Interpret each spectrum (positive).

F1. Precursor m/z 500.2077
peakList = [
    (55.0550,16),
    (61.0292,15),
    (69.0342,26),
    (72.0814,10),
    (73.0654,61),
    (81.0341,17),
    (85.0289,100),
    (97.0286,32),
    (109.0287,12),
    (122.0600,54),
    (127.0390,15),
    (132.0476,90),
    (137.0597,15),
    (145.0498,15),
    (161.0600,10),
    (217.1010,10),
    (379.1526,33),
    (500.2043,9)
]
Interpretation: Small ions: 145.0498 C6H9O4+, 127.0390 C6H7O3+, 122.0600 C7H8NO+, 109.0287 C6H5O2+, 97.0286 C5H5O2+, 85.0289 C4H5O2+, 81.0341 C5H5O+, 73.0654 C4H9O+, 72.0814 C4H10N+. Formula candidates: C25H35NNaO6S+ (score 0.09, explains 83%). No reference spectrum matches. Collision energy 27.5.

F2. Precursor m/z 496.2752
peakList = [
    (57.0707,2),
    (61.0291,4),
    (67.0549,5,"C5H7+"),
    (69.0342,7,"C4H5O+"),
    (69.0705,4),
    (79.0547,7,"C6H7+"),
    (81.0341,3),
    (81.0704,100,"C6H9+"),
    (85.0289,37,"C4H5O2+"),
    (95.0859,20,"C7H11+"),
    (97.0287,9,"C5H5O2+"),
    (109.0287,3),
    (109.1017,2),
    (127.0389,9,"C6H7O3+"),
    (137.1324,14,"C10H17+"),
    (145.0494,12,"C6H9O4+"),
    (163.0598,6,"C6H11O5+"),
    (325.1127,2)
]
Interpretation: Tentatively Jasminoside N, CC(C)=CCCC(C)=CCOC1OC(COC2OC(CO)C(O)C(O)C2O)C(O)C(O)C1O or a related isomer (C22H38O11, [M+NH4]+). Class: Prenol lipids. Collision energy 27.5.
Candidates for C22H38O11 [M+NH4]+, with the chance of each: Jasminoside N, CC(C)=CCCC(C)=CCOC1OC(COC2OC(CO)C(O)C(O)C2O)C(O)C(O)C1O 12%; C=CC(C)(CCC=C(C)C)OC1OC(CO)C(OC2OC(CO)C(O)C(O)C2O)C(O)C1O 9%; CC(C)=CCCC(C)=CCOC1OC(CO)C(OC2OC(CO)C(O)C(O)C2O)C(O)C1O 6%; C=CC(C)(CCC=C(C)C)OC1OC(COC2OC(CO)C(O)C(O)C2O)C(O)C(O)C1O (in silico) 3%; not listed 70%

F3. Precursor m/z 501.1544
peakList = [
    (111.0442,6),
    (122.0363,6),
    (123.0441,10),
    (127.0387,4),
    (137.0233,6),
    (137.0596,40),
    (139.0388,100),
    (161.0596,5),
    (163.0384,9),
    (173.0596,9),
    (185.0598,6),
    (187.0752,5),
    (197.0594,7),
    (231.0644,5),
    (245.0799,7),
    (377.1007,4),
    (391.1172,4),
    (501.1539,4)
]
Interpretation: Small ions: 139.0388 C7H7O3+, 123.0441 C7H7O2+, 111.0442 C6H7O2+. No formula scored well. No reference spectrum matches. Collision energy 27.5.

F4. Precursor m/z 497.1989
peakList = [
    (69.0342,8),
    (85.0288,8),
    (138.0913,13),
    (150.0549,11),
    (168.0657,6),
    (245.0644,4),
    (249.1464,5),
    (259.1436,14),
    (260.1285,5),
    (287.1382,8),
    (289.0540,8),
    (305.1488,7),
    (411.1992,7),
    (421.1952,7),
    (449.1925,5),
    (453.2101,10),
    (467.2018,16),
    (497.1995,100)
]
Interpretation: Neutral losses: CO2 to 453.2101, C3H2O3 to 411.1992. Small ions: 168.0657 C8H10NO3+, 138.0913 C8H12NO+, 85.0288 C4H5O2+. No formula scored well. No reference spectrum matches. Collision energy 27.5.

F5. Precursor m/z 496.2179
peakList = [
    (55.0551,17,"C4H7+"),
    (67.0549,17,"C5H7+"),
    (81.0704,21,"C6H9+"),
    (161.0595,17,"C10H9O2+"),
    (173.0595,100,"C11H9O2+"),
    (187.0748,18,"C12H11O2+"),
    (199.0751,26,"C13H11O2+"),
    (201.0542,41,"C12H9O3+"),
    (213.0547,20,"C13H9O3+"),
    (215.0699,13,"C13H11O3+"),
    (217.0493,89,"C12H9O4+"),
    (227.0695,15,"C14H11O3+"),
    (229.0494,22,"C13H9O4+"),
    (313.1426,18,"C19H21O4+ (C5H13NO6 lost)"),
    (329.1378,62,"C19H21O5+ (C5H13NO5 lost)"),
    (337.1422,16),
    (355.1533,58,"C21H23O5+ (C3H11NO5 lost)"),
    (373.1635,20)
]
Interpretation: Tentative composition C24H34NO10+. Collision energy 27.5.

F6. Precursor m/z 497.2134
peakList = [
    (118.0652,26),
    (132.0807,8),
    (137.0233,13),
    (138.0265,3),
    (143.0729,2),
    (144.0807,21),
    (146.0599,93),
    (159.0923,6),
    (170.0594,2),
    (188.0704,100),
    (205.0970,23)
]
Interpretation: Small ions: 159.0923 C10H11N2+, 144.0807 C10H10N+, 132.0807 C9H10N+, 118.0652 C8H8N+. Formula candidates: C23H33N2O10+ (score 0.39, explains 84%). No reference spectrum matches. Collision energy 27.5.

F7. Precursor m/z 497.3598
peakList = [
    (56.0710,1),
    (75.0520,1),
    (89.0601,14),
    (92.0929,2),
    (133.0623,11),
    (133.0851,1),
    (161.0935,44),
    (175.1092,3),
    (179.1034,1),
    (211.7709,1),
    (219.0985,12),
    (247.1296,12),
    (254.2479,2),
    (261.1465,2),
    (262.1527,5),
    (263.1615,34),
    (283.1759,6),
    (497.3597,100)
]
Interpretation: Small ions: 89.0601 C4H9O2+. Often a marker: 89.0601 (polyethylene glycol unit); isomers are possible. Formula candidates: C30H50NaO4+ (score 0.11, explains 53%). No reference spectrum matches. Collision energy 27.5.

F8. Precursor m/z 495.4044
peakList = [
    (55.0550,17,"C4H7+"),
    (57.0707,33,"C4H9+"),
    (69.0707,26,"C5H9+"),
    (71.0862,16,"C5H11+"),
    (81.0704,15,"C6H9+"),
    (83.0860,15,"C6H11+"),
    (95.0858,18,"C7H11+"),
    (97.1014,5,"C7H13+"),
    (109.0651,12,"C7H9O+"),
    (123.0808,12,"C8H11O+"),
    (125.0596,12,"C7H9O2+"),
    (127.0754,21,"C7H11O2+"),
    (139.0753,100,"C8H11O2+"),
    (177.0910,13,"C11H13O2+"),
    (347.3303,6,"C24H43O+ (C6H12O4 lost)"),
    (417.3718,5,"C28H49O2+ (C2H6O3 lost)"),
    (445.3698,20),
    (477.3927,80,"C30H53O4+ (H2O lost)")
]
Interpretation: Likely formula C30H54O5 ([M+H]+, ion C30H55O5+). Collision energy 27.5.

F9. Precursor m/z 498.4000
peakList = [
    (55.0551,4,"C4H7+"),
    (57.0707,57,"C4H9+"),
    (71.0862,31,"C5H11+"),
    (73.0655,8,"C4H9O+"),
    (85.1017,24,"C6H13+"),
    (87.0447,5,"C4H7O2+"),
    (89.0602,100,"C4H9O2+"),
    (107.0709,3),
    (117.0914,2),
    (133.0859,33,"C6H13O3+"),
    (155.1796,2),
    (177.1115,11,"C8H17O4+"),
    (199.2065,2),
    (243.2316,9,"C15H31O2+"),
    (287.2588,7),
    (327.2012,11,"C14H31O8+ (C11H25N lost)"),
    (481.3739,30,"C25H53O8+ (NH3 lost)"),
    (498.3936,2)
]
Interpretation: Tentatively CCCCCCCCCCCOCCOCCOCCOCCOCCOCCOCCO or a related isomer (C25H52O8, [M+NH4]+). Class: Organooxygen compounds. Collision energy 27.5.
Candidates for C25H52O8 [M+NH4]+, with the chance of each: CCCCCCCCCCOCC(C)OCCOCCOCCOCCOCCOCCO 30%; CCCCCCCCCCCOCCOCCOCCOCCOCCOCCOCCO 12%; not listed 58%

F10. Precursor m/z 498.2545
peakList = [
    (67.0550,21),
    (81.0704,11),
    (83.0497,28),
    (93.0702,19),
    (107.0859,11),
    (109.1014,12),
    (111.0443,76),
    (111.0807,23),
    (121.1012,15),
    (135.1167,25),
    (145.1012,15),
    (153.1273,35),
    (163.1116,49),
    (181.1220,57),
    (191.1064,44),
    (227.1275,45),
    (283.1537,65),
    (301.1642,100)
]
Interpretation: Formula candidates: C21H40NO12+ (score 0.86, explains 88%). If right, neutral C21H36O12, [M+NH4]+. Under C21H40NO12+: assigned ions: 301.1642 C15H25O6+, 227.1275 C12H19O4+, 191.1064 C12H15O2+, 181.1220 C11H17O2+, 163.1116 C11H15O+, 153.1273 C10H17O+, 145.1012 C11H13+, 135.1167 C10H15+, 121.1012 C9H13+, 111.0807 C7H11O+, 111.0443 C6H7O2+, 109.1014 C8H13+, 107.0859 C8H11+, 93.0702 C7H9+, 83.0497 C5H7O+, 81.0704 C6H9+, 67.0550 C5H7+. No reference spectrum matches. Collision energy 27.5.

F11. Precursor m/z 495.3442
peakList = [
    (57.0707,3,"C4H9+"),
    (79.0551,3,"C6H7+"),
    (85.0289,4,"C4H5O2+"),
    (109.1013,4,"C8H13+"),
    (112.8604,3),
    (123.0804,6,"C8H11O+"),
    (223.8475,3),
    (445.8141,4),
    (477.3457,3),
    (495.3434,100,"C30H48NaO4+ precursor")
]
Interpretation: Tentative composition C30H48NaO4+. Collision energy 27.5.
Candidates for C30H48O4 [M+Na]+, with the chance of each: Lucidumol A, CC(CCC(O)C(C)(C)O)C1CCC2(C)C3=C(CCC12C)C1(C)CCC(=O)C(C)(C)C1CC3=O 27%; not listed 73%

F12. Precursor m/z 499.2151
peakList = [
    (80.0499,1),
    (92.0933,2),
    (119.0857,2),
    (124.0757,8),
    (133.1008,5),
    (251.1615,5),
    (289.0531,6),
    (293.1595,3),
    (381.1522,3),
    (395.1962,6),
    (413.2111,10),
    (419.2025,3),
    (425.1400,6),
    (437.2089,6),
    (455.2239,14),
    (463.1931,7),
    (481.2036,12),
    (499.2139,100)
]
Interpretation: Tentative composition C22H36NaO11+. Collision energy 27.5.

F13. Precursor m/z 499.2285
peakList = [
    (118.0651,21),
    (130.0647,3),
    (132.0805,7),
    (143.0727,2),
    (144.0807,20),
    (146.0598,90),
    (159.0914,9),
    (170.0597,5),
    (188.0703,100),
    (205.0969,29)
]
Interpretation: Formula candidates: C23H35N2O10+ (score 0.72, explains 100%). Under C23H35N2O10+: peaks explained: 205.0969 C11H13N2O2+, 188.0703 C11H10NO2+, 170.0597 C11H8NO+, 159.0914 C10H11N2+, 146.0598 C9H8NO+, 144.0807 C10H10N+, 132.0805 C9H10N+, 118.0651 C8H8N+. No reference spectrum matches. Collision energy 27.5.

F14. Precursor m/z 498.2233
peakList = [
    (124.0395,23,"C6H6NO2+"),
    (124.0757,12,"C7H10NO+"),
    (138.0913,77,"C8H12NO+"),
    (201.1020,19,"C12H13N2O+"),
    (213.1026,19,"C13H13N2O+"),
    (229.0971,12,"C13H13N2O2+"),
    (241.0969,49,"C14H13N2O2+"),
    (241.1333,68,"C15H17N2O+"),
    (242.1020,13),
    (243.1122,12,"C14H15N2O2+"),
    (269.0918,25,"C15H13N2O3+"),
    (283.1064,11),
    (301.1172,17),
    (329.1127,43,"C17H17N2O5+ (C9H15NO2 lost)"),
    (394.2114,12),
    (422.2069,100,"C24H28N3O4+ (C2H4O3 lost)"),
    (450.2014,29,"C25H28N3O5+ (CH4O2 lost)"),
    (468.2122,95,"C25H30N3O6+ (CH2O lost)")
]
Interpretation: Tentative composition C26H32N3O7+. Collision energy 27.5.

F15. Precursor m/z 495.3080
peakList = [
    (67.0552,70,"C5H7+"),
    (71.0686,57),
    (95.0857,100,"C7H11+"),
    (163.1606,62)
]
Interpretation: A weak lead: PA 21:0, C24H47O8P, [M+H]+. Collision energy 27.5.

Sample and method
Source given for the study: Alsophila spinulosa
Mass spectrometer: Q Exactive
Data set: Reference metabolome of Alsophila spinulosa, several tissues, redundant spectra removed
